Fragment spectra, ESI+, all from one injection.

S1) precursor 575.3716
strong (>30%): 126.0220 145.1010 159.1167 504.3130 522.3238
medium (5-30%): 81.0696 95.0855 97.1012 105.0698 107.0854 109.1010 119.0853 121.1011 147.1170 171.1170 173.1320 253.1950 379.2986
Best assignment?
Tentatively CC(CCCC(C)C1CCC2C3C(O)CC4CC(O)CCC4(C)C3CC(O)C12C)C(=O)NCCS(=O)(=O)O or a related isomer (C29H51NO7S, [M+NH4]+). Class: Steroids and steroid derivatives. Retention time: 6.4 min.
Chance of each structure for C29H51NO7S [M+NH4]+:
- 0.27 CC(CCCC(C)C1CCC2C3C(O)CC4CC(O)CCC4(C)C3CC(O)C12C)C(=O)NCCS(=O)(=O)O
- 0.03 CC(CCCC(C)C1CCC2C3C(O)CC4CC(O)CC(O)C4(C)C3CCC12C)C(=O)NCCS(=O)(=O)O
- 0.70 something else

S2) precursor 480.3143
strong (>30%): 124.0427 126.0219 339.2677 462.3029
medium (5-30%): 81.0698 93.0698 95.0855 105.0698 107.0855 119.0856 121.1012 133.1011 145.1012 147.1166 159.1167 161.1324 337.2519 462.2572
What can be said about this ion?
Precursor loses H2O to 462.3029. Peaks explained: 462.3029 C27H44NO3S+, 339.2677 C24H35O+, 337.2519 C24H33O+, 126.0219 C2H8NO3S+, 124.0427 C3H10NO2S+, 81.0698 C6H9+. Tentatively CC(CCC(=O)NCCS(C)(=O)=O)C1CCC2C3C(O)CC4CC(O)CCC4(C)C3CCC12C or a related isomer (C27H47NO5S, [M+H-H2O]+). Class: Steroids and steroid derivatives. Retention time: 6.3 min.
Chance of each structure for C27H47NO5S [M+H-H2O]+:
- 0.18 CC(CCC(=O)NCCS(C)(=O)=O)C1CCC2C3C(O)CC4CC(O)CCC4(C)C3CCC12C
- 0.03 CC(CCC(=O)NCCS(C)(=O)=O)C1CCC2C3CC(O)C4CC(O)CCC4(C)C3CCC12C (in silico)
- 0.79 something else

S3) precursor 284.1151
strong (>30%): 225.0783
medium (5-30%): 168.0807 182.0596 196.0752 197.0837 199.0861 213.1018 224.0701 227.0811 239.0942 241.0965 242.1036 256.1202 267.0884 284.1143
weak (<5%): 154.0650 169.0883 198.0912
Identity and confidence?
Precursor loses NH3 to 267.0884, C2H2O to 242.1036. Likely formula C14H13N5O2 ([M+H]+, ion C14H14N5O2+). Retention time: 6.4 min.

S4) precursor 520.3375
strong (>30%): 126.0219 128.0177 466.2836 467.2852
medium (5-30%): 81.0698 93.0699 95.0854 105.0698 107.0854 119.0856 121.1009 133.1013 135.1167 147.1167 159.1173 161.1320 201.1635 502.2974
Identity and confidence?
Fragments with one fitting formula: 119.0856 C9H11+, 107.0854 C8H11+, 105.0698 C8H9+, 95.0854 C7H11+, 81.0698 C6H9+. Formula: undetermined. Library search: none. Retention time: 6.6 min.

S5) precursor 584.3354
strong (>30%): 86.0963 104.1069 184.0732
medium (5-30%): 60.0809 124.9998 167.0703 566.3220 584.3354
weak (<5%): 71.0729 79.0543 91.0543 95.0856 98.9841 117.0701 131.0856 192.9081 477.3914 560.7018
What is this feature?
Tentative composition C30H51NO8P+. Retention time: 6.5 min.

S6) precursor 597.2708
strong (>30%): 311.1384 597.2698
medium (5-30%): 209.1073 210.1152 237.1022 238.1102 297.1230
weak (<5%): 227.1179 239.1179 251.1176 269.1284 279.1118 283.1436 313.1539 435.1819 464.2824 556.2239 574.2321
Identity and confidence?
Likely formula C34H36N4O6 ([M+H]+, ion C34H37N4O6+). Class: Tetrapyrroles and derivatives. A better scan would help confirm this. Retention time: 6.6 min.

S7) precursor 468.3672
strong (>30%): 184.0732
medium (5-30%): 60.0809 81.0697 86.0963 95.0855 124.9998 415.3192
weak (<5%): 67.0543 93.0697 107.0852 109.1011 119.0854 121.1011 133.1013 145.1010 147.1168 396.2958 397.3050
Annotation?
Fragments with one fitting formula: 95.0855 C7H11+, 86.0963 C5H12N+, 81.0697 C6H9+, 60.0809 C3H10N+. Formula: undetermined. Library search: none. Retention time: 6.8 min.

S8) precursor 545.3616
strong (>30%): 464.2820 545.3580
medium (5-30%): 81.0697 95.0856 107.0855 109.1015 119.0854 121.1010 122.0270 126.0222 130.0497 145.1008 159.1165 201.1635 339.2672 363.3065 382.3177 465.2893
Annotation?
Peaks explained: 464.2820 C26H42NO4S+, 126.0222 C2H8NO3S+, 107.0855 C8H11+, 81.0697 C6H9+. Likely formula C28H49NO6S ([M+NH4]+, ion C28H53N2O6S+). Retention time: 6.3 min.
Chance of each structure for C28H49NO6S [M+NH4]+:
- 0.07 CCOC1CCC2(C)C(C1)CC(O)C1C2CCC2(C)C(C(C)CCC(=O)NCCS(=O)(=O)O)CCC12
- 0.06 CCOC1CC2CC(O)CCC2(C)C2CCC3(C)C(C(C)CCC(=O)NCCS(=O)(=O)O)CCC3C12
- 0.05 CCOS(=O)(=O)CCNC(=O)CCC(C)C1CCC2C3C(O)CC4CC(O)CCC4(C)C3CCC12C
- 0.03 COC1CCC2(C)C(C1)CC(OC)C1C2CCC2(C)C(C(C)CCC(=O)NCCS(=O)(=O)O)CCC12
- 0.79 something else

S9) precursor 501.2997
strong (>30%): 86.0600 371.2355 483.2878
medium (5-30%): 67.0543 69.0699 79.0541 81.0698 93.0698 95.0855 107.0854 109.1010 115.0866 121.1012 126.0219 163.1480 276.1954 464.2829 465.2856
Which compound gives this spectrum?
Tentative composition C25H45N2O6S+. Retention time: 6.7 min.
Chance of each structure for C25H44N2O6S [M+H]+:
- 0.11 CCCCCC=CCC=CCC(O)CC(=O)SCCNC(=O)CCNC(=O)C(O)C(C)(C)CO (in silico)
- 0.89 something else

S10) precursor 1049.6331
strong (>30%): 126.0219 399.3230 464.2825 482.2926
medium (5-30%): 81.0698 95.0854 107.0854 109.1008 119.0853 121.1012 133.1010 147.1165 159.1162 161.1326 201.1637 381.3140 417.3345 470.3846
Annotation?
Fragments with one fitting formula: 159.1162 C12H15+, 133.1010 C10H13+, 109.1008 C8H13+, 107.0854 C8H11+, 95.0854 C7H11+. Formula: undetermined. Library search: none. Retention time: 6.4 min.

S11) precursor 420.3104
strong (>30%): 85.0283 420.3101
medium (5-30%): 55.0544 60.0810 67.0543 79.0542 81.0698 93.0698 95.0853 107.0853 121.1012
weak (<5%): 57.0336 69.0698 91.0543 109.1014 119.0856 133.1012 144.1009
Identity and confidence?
A weak lead: CAR 18:4, C25H41NO4, [M+H]+. Retention time: 6.6 min.

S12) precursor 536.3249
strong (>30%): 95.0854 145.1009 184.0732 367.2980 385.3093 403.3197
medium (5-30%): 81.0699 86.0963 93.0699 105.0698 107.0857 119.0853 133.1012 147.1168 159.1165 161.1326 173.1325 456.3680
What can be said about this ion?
Precursor loses SO3 to 456.3680. Fragments with one fitting formula: 159.1165 C12H15+, 145.1009 C11H13+, 119.0853 C9H11+, 107.0857 C8H11+, 95.0854 C7H11+. Ranked ion formulas (unconfirmed): C26H52NO6P2+, score 0.22. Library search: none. Retention time: 6.4 min.

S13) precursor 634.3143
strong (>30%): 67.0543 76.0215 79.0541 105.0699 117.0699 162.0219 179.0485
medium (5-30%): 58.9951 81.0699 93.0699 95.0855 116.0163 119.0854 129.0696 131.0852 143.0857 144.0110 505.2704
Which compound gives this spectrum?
Precursor loses C5H7NO3 to 505.2704. Tentatively CCCCCCCCCC=CC=CC=C(C=CC=CC=CC(=O)O)NC(CCC(=O)NC(CS)C(=O)NCC(=O)O)C(=O)O or a related isomer (C32H47N3O8S, [M+H]+). Class: Carboxylic acids and derivatives. Retention time: 6.5 min.
Chance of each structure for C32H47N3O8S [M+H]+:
- 0.07 CCCCCCC(CCC=CC=CC=CC=CC=CC=CC(=O)O)NC(CCC(=O)NC(CS)C(=O)NCC(=O)O)C(=O)O
- 0.06 CCCCCCCCCC=CC=CC=C(C=CC=CC=CC(=O)O)NC(CCC(=O)NC(CS)C(=O)NCC(=O)O)C(=O)O
- 0.05 CCCCCCC(CCC=CC=CC=CC=CC=CC=CC(=O)O)N(CC(=O)O)C(=O)C(CS)NC(=O)CCC(N)C(=O)O
- 0.03 CCCCCCCCCC=CC=CC=C(C=CC=CC=CC(=O)O)N(CC(=O)O)C(=O)C(CS)NC(=O)CCC(N)C(=O)O
- 0.79 something else

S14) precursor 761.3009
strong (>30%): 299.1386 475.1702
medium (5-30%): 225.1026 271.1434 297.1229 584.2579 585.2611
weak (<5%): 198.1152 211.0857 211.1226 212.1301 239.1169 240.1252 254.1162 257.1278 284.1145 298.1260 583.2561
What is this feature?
Likely formula C39H44N4O12 ([M+H]+, ion C39H45N4O12+). Retention time: 6.3 min.
Chance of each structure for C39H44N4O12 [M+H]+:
- 0.27 Bilirubin glucuronide, C=CC1=C(C)C(=Cc2[nH]c(Cc3[nH]c(C=C4NC(=O)C(C)=C4C=C)c(C)c3CCC(=O)O)c(CCC(=O)OC3OC(C(=O)O)C(O)C(O)C3O)c2C)NC1=O
- 0.24 mono(glucosyluronic acid)bilirubin, C=CC1=C(C)C(=Cc2[nH]c(Cc3[nH]c(C=C4NC(=O)C(C)=C4C=C)c(C)c3CCC(=O)OC3OC(C(=O)O)C(O)C(O)C3O)c(CCC(=O)O)c2C)NC1=O
- 0.06 C=CC1=C(C)C(=Cc2[nH]c(Cc3[nH]c(C=C4NC(=O)C(C)=C4C=C)c(C)c3CCC(=O)OC3C(O)C(O)OC(C(=O)O)C3O)c(CCC(=O)O)c2C)NC1=O
- 0.06 C=CC1=C(C)C(=Cc2[nH]c(Cc3[nH]c(C=C4NC(=O)C(C)=C4C=C)c(C)c3CCC(=O)O)c(CCC(=O)OC3C(O)C(O)OC(C(=O)O)C3O)c2C)NC1=O
- 0.04 C=CC1=C(C)C(=Cc2[nH]c(Cc3[nH]c(C=C4NC(=O)C(C)=C4C=C)c(C)c3CCC(=O)O)c(CCC(=O)OC3C(O)OC(C(=O)O)C(O)C3O)c2C)NC1=O
- 0.33 something else

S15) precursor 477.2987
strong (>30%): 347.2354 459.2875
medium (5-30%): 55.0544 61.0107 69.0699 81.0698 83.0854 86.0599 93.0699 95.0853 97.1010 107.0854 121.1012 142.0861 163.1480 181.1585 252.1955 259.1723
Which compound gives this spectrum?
Precursor loses H2O to 459.2875. Fragments with one fitting formula: 163.1480 C12H19+, 86.0599 C4H8NO+, 83.0854 C6H11+, 69.0699 C5H9+, 55.0544 C4H7+. Ranked ion formulas (unconfirmed): C23H45N2O6S+, score 0.44. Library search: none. Retention time: 6.7 min.

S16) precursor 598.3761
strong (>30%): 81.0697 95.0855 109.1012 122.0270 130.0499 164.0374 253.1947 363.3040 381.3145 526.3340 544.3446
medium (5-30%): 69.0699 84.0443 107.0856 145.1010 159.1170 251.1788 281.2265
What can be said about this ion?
Precursor loses 3 H2O to 544.3446. Tentative composition C32H56NO7S+. Retention time: 6.3 min.

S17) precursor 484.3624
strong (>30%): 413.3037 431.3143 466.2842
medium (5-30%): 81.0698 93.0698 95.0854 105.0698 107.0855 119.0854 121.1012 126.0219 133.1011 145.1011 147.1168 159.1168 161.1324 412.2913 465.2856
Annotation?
Tentatively CC(CCC(O)C(C)C(=O)O)C1CCC2C3C(O)CC4CC(O)CCC4(C)C3CC(O)C12C or a related isomer (C27H46O6, [M+NH4]+). Retention time: 6.4 min.
Chance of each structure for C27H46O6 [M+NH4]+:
- 0.12 CCC1C(O)C2C(CC(O)C3(C)C(C(C)CC(CO)C(=O)O)CCC23)C2(C)CCC(O)CC12
- 0.09 CC(CCC(O)C(C)C(=O)O)C1CCC2C3C(O)CC4CC(O)CCC4(C)C3CC(O)C12C
- 0.05 CC(CCC(=O)OCC(O)CO)C1CCC2C3CCC4CC(O)CCC4(C)C3CC(O)C12C (in silico)
- 0.04 CC(CCC(O)C(C)C(=O)O)C1CCC2C3CC(O)C4CC(O)CCC4(C)C3CC(O)C12C
- 0.70 something else

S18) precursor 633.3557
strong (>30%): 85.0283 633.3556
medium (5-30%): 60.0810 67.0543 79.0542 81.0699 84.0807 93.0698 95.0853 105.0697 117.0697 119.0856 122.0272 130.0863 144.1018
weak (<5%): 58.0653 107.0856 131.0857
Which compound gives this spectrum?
Fragments with one fitting formula: 85.0283 C4H5O2+, 84.0807 C5H10N+, 79.0542 C6H7+, 67.0543 C5H7+, 60.0810 C3H10N+. Often a marker: 85.0283 (the acylcarnitine marker); isomers are possible. Ranked ion formulas (unconfirmed): C34H53N2O7S+, score 0.29. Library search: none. Retention time: 6.5 min.

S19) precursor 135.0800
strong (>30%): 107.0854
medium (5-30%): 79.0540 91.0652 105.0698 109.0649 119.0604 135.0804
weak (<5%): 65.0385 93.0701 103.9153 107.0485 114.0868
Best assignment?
Precursor loses CO to 107.0854, CH2O to 105.0698. Likely formula C9H10O ([M+H]+, ion C9H11O+). Class: Benzene and substituted derivatives. Retention time: 6.6 min.
Chance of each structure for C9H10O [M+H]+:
- 0.15 3,4-Dimethylbenzaldehyde, Cc1ccc(C=O)cc1C
- 0.07 2,4-Dimethylbenzaldehyde, Cc1ccc(C=O)c(C)c1
- 0.04 3,5-Dimethylbenzaldehyde, Cc1cc(C)cc(C=O)c1
- 0.74 something else

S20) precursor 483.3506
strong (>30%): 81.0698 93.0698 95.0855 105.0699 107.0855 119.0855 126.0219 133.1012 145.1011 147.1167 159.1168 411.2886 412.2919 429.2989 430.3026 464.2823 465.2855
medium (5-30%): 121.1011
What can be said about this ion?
Likely formula C27H44O6 ([M+NH4]+, ion C27H48NO6+). Class: Steroids and steroid derivatives. The selected precursor is its M+1 isotope peak. Retention time: 6.5 min.

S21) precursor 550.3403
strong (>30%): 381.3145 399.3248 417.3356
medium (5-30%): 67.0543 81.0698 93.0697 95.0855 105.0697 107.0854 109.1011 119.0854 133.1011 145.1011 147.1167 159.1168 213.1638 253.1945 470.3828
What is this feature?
Precursor loses SO3 to 470.3828. Fragments: 470.3828 C27H52NO5+, 145.1011 C11H13+, 109.1011 C8H13+, 107.0854 C8H11+. The ion is C27H52NO8S+. Class: Steroids and steroid derivatives. Retention time: 6.5 min.

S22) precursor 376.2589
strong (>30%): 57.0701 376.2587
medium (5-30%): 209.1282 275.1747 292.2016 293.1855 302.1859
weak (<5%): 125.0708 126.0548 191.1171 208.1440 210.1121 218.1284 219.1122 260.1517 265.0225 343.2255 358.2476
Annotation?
[M+H]+ of C21H33N3O3, probably CC(C)(C)C(=O)Nc1cc(NC(=O)C(C)(C)C)cc(NC(=O)C(C)(C)C)c1. Class: Benzene and substituted derivatives. Retention time: 6.4 min.
Chance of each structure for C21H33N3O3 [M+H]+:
- 0.75 CC(C)(C)C(=O)Nc1cc(NC(=O)C(C)(C)C)cc(NC(=O)C(C)(C)C)c1
- 0.25 something else

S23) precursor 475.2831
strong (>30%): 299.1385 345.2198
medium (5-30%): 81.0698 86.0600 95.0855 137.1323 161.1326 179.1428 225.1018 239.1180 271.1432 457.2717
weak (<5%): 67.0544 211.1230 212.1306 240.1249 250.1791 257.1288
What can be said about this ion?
Precursor loses H2O to 457.2717. Likely formula C23H42N2O6S ([M+H]+, ion C23H43N2O6S+). A better scan would help confirm this. Retention time: 6.4 min.

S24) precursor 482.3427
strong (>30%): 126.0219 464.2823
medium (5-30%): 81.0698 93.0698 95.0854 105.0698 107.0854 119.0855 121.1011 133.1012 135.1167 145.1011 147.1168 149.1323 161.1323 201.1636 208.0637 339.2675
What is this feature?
Fragments with one fitting formula: 119.0855 C9H11+, 107.0854 C8H11+, 105.0698 C8H9+, 95.0854 C7H11+, 81.0698 C6H9+. Formula: undetermined. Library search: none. Retention time: 6.4 min.

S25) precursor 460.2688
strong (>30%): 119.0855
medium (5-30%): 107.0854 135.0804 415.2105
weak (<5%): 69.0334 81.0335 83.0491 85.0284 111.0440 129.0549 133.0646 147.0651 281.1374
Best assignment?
Tentative composition C26H38NO6+. A better scan would help confirm this. Retention time: 6.7 min.

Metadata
Source: Mus musculus
Mass spectrometer: Q Exactive
Study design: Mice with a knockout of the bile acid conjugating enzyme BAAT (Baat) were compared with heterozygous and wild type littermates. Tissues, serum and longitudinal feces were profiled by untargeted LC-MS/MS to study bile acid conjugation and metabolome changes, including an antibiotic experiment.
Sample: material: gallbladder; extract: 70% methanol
Project: BAAT knockout mouse metabolome
